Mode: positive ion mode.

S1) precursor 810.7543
- 57.0706 | 136 "C4H9+"
- 74.0971 | 999
- 80.9485 | 63
- 90.9772 | 81
- 158.9642 | 51
- 216.9230 | 102
- 218.9197 | 50
- 226.9509 | 81
- 303.3267 | 64
Result: Best ion formula, uncertain: C50H100NO6+. Elutes at 419 s.

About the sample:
Source: Bacillus subtilis
Treatment: sulfadimethoxine
Data set: ChemProp2-Xenobiotic Metabolism
Keywords: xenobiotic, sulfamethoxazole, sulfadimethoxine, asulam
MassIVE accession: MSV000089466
